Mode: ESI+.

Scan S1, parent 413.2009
20-100%: 413.2016 [precursor]
5-20%: 70.0660 [C4H8N+]; 217.1200 [C12H18NaO2+]; 275.1069; 339.1641 [C13H24N4NaO5+]; 365.1786 [C15H26N4NaO5+]; 383.1913 [C15H28N4NaO6+]; 395.1911 [C16H28N4NaO6+]
0-5%: 142.0331; 182.1680; 241.9683; 278.2302; 325.9145
Result: Likely formula C16H30N4O7 ([M+Na]+, ion C16H30N4NaO7+). A better scan would help confirm this. Estimated probability 0.91. Observed at 0.6 min.

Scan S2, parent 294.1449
20-100%: 72.0816 [C4H10N+]; 83.0609 [C4H7N2+]; 84.0451 [C4H6NO+]; 84.0815 [C5H10N+]; 86.0972 [C5H12N+]; 120.0811 [C8H10N+]; 129.1024 [C6H13N2O+]; 147.1131 [C6H15N2O2+]; 166.0866 [C9H12NO2+]; 231.1134 [C13H15N2O2+]; 276.1346 [C14H18N3O3+]; 277.1175 [C14H17N2O4+]
5-20%: 70.0660 [C4H8N+]; 74.0607 [C3H8NO+]; 88.0397 [C3H6NO2+]; 101.0716 [C4H9N2O+]; 110.0716 [C5H8N3+]; 130.0866 [C6H12NO2+]; 167.0883; 230.1287 [C13H16N3O+]; 236.1362; 259.1099; 294.1466 [precursor]
Result: Tentatively Gln-Phe, NC(=O)CCC(N)C(=O)NC(Cc1ccccc1)C(=O)O or a related isomer (C14H19N3O4, [M+H]+). Estimated probability 0.66. Observed at 0.8 min.
Structure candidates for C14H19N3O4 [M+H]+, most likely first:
  0.66 Gln-Phe, NC(=O)CCC(N)C(=O)NC(Cc1ccccc1)C(=O)O
  0.34 not listed

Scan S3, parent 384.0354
20-100%: 84.0451 [C4H6NO+]; 105.9784 [C2H4NS2+]; 130.0503 [C5H8NO3+]; 174.0222 [C6H8NO3S+]; 203.9781 [C6H6NO3S2+]; 237.9662 [C6H8NO3S3+]; 254.9921 [C6H11N2O3S3+]; 384.0376 [precursor]
5-20%: 70.0658 [C4H8N+]; 110.0716 [C5H8N3+]; 122.0268 [C3H8NO2S+]; 153.9993 [C3H8NO2S2+]; 181.0616 [C8H9N2O3+]; 226.9985 [C5H11N2O2S3+]; 231.0434 [C8H11N2O4S+]; 274.7648; 321.0043 [C10H13N2O4S3+]
Result: Best ion formula, uncertain: C11H18N3O6S3+. Estimated probability 0.69. Observed at 1.1 min.
Structure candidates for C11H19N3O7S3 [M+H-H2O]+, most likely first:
  0.09 NC(CCC(=O)NC(CSSSCC(N)C(=O)O)C(=O)O)C(=O)O (in silico)
  0.08 NC(CSSSCC(N)C(=O)NC(CCC(=O)O)C(=O)O)C(=O)O (in silico)
  0.83 not listed

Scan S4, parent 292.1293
20-100%: 188.0708 [C11H10NO2+]; 205.0974 [C11H13N2O2+]
5-20%: 60.0452 [C2H6NO+]; 70.0295 [C3H4NO+]; 115.0507 [C4H7N2O2+]; 130.0655 [C9H8N+]; 132.0811 [C9H10N+]; 146.0601 [C9H8NO+]; 159.0919 [C10H11N2+]; 189.0738; 246.1237 [C13H16N3O2+]; 292.1300 [precursor]
0-5%: 95.9574; 201.1017 [C12H13N2O+]
Result: [M+H]+ of C14H17N3O4; probably NC(CO)C(=O)NC(Cc1c[nH]c2ccccc12)C(=O)O or a near isomer. Estimated probability 0.73. Observed at 1.4 min.
Structure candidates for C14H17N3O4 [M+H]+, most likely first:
  0.73 NC(CO)C(=O)NC(Cc1c[nH]c2ccccc12)C(=O)O
  0.27 not listed

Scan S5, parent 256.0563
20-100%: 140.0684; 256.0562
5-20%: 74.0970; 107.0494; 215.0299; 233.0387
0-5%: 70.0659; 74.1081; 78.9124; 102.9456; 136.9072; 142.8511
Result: Formula: undetermined. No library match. Observed at 1.4 min.

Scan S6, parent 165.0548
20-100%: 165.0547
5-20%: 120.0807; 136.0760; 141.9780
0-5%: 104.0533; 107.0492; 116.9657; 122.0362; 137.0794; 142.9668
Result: Fragments with one fitting formula: 107.0492 C7H7O+. Formula: undetermined. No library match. Observed at 2.1 min.

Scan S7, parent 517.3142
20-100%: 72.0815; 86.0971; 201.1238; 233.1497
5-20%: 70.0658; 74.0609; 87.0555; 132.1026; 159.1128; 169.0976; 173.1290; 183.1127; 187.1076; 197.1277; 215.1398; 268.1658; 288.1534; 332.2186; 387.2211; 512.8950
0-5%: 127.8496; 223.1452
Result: Fragments with one fitting formula: 173.1290 C8H17N2O2+, 169.0976 C8H13N2O2+, 132.1026 C6H14NO2+, 87.0555 C3H7N2O+, 86.0971 C5H12N+, 74.0609 C3H8NO+, 72.0815 C4H10N+, 70.0658 C4H8N+. Possible markers: 86.0971 (leucine or isoleucine immonium). Formula: undetermined. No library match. Observed at 2.9 min.

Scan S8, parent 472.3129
20-100%: 70.0659 [C4H8N+]; 72.0816 [C4H10N+]; 86.0970 [C5H12N+]
5-20%: 129.1027 [C6H13N2O+]; 131.1183 [C6H15N2O+]; 132.1020 [C6H14NO2+]; 157.1337 [C8H17N2O+]; 171.1137 [C8H15N2O2+]; 199.1073 [C9H15N2O3+]; 227.1029 [C10H15N2O4+]; 228.1356 [C10H18N3O3+]; 229.1546 [C11H21N2O3+]; 230.1589; 242.1504 [C11H20N3O3+]; 243.1340 [C11H19N2O4+]; 247.1105 [C16H13N3+•]
0-5%: 85.0164; 91.9021; 96.8809; 101.0711 [C4H9N2O+]; 153.1008; 160.0337; 166.8189; 185.1648 [C10H21N2O+]; 197.1287 [C10H17N2O2+]; 213.1600 [C11H21N2O2+]; 246.8810
Result: Best ion formula, uncertain: C22H42N5O6+. Estimated probability 0.85. Observed at 3.0 min.

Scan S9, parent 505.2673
20-100%: 70.0658 [C4H8N+]; 86.0972 [C5H12N+]; 120.0813 [C8H10N+]; 229.1553 [C11H21N2O3+]; 279.1338 [C14H19N2O4+]
5-20%: 72.0813 [C4H10N+]; 108.0957; 136.0758 [C8H10NO+]; 139.9029; 141.1025 [C7H13N2O+]; 199.1813 [C11H23N2O+]; 215.1399 [C10H19N2O3+]; 233.9051; 243.1339 [C11H19N2O4+]; 263.1414; 273.7457; 350.2267; 468.5427
Result: Likely formula C25H36N4O7 ([M+H]+, ion C25H37N4O7+). Estimated probability 0.77. Observed at 3.0 min.

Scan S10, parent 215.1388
20-100%: 70.0659 [C4H8N+]; 157.0262; 215.1404 [precursor]
5-20%: 72.0816 [C4H10N+]; 83.0867; 84.9603; 86.0603 [C4H8NO+]; 86.0970 [C5H12N+]; 176.9385; 183.0736; 192.0788
0-5%: 53.0061; 53.0159; 53.9323; 95.9890
Result: Best ion formula, uncertain: C10H19N2O3+. Another ion of the same compound would help confirm this. Estimated probability 0.67. Observed at 3.1 min.

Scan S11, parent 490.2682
20-100%: 70.0658 [C4H8N+]; 86.0970 [C5H12N+]
5-20%: 72.0815 [C4H10N+]; 104.0532; 120.0810 [C8H10N+]; 143.1179 [C7H15N2O+]; 150.0583; 171.1120; 263.1392 [C14H19N2O3+]
0-5%: 69.9712; 76.0898; 103.8891; 119.0843; 258.7153; 274.9735; 279.3302; 420.9848
Result: Likely formula C24H35N5O6 ([M+H]+, ion C24H36N5O6+). A better scan would help confirm this. Estimated probability 0.71. Observed at 3.1 min.
Structure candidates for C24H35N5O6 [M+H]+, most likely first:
  0.12 CCC(C)C(NC(=O)C(N)CC(N)=O)C(=O)N1CCCC1C(=O)NC(Cc1ccccc1)C(=O)O (in silico)
  0.88 not listed

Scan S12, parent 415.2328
20-100%: 70.0659 [C4H8N+]; 86.0970 [C5H12N+]; 122.0969 [C8H12N+]; 199.1815 [C11H23N2O+]; 247.1790; 302.1507 [C16H20N3O3+]
5-20%: 110.0720 [C5H8N3+]; 120.0809 [C8H10N+]; 164.1071 [C10H14NO+]; 183.1490 [C10H19N2O+]; 188.0715 [C11H10NO2+]; 189.1235 [C8H17N2O3+]; 208.0068; 211.1435 [C11H19N2O2+]; 227.1748 [C12H23N2O2+]; 245.1850; 248.1841; 276.9713; 289.1223 [C20H17O2+]
0-5%: 67.9544; 69.0706 [C5H9+]; 91.0938; 156.0765 [C6H10N3O2+]; 173.1284 [C8H17N2O2+]; 201.1259; 216.7862
Result: Likely formula C22H30N4O4 ([M+H]+, ion C22H31N4O4+). Class: Carboxylic acids and derivatives. Estimated probability 0.71. Observed at 3.2 min.

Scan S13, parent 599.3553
20-100%: 70.0659 [C4H8N+]; 86.0971 [C5H12N+]; 141.1023 [C7H13N2O+]; 169.0974 [C8H13N2O2+]; 282.1818 [C14H24N3O3+]
5-20%: 136.0757 [C8H10NO+]; 159.0919 [C10H11N2+]; 301.1548 [C17H21N2O3+]; 318.1811 [C17H24N3O3+]; 440.2621
0-5%: 57.0513; 61.9400; 72.0816 [C4H10N+]; 84.1130; 132.0807 [C9H10N+]; 138.1424; 140.0674; 144.0806 [C10H10N+]; 148.8261; 187.9685; 234.2351; 300.1740 [C22H22N+]; 316.7328
Result: Tentatively CCC(C)C(NC(=O)C(C)NC(=O)C1CCCN1C(=O)C(N)Cc1c[nH]c2ccccc12)C(=O)NC(CC(C)C)C(=O)O or a related isomer (C31H46N6O6, [M+H]+). Class: Polypeptides. Estimated probability 0.51. Observed at 3.8 min.

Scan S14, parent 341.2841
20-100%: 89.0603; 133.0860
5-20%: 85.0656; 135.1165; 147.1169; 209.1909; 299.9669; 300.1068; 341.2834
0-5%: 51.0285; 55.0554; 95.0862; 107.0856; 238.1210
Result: Ion formula C24H37O+; adduct and structure open. A better scan would help confirm this. Some main peaks are unassigned, so the spectrum may be mixed. Observed at 5.6 min.

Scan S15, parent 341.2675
20-100%: 89.0603; 133.0860
5-20%: 67.8973; 76.9105; 85.0656 [C5H9O+]; 93.0704 [C7H9+]; 135.1171 [C10H15+]; 209.1906 [C14H25O+]; 264.8966
0-5%: 58.0085; 86.0510
Result: Likely formula C20H36O4 ([M+H]+, ion C20H37O4+). Estimated probability 0.75. Observed at 5.6 min.

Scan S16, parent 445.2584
20-100%: 197.0812 [C10H13O4+]
5-20%: 81.0704 [C6H9+]; 85.0847; 90.9773; 95.0861 [C7H11+]; 142.9073; 155.1636; 165.0920 [C10H13O2+]; 183.0642; 185.0764; 214.0372; 237.1116 [C13H17O4+]; 265.8864; 293.2171; 374.0362; 445.2571 [precursor]
Result: Best ion formula, uncertain: C26H37O6+. A better scan would help confirm this. Estimated probability 0.85. Observed at 7.0 min.

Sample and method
Organism: Rattus norvegicus
Instrument: Q Exactive
Latitude and longitude as deposited: 42.06 N, 87.67 W
Method: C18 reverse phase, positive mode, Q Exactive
Sleep: ad libitum
Strain: Sprague Dawley
Material: feces
Time: time point 4
Treatment: control diet
Extract: methanol-water methanol-water (1:1)
Data set: ONR Primary - Stool and Plasma
MassIVE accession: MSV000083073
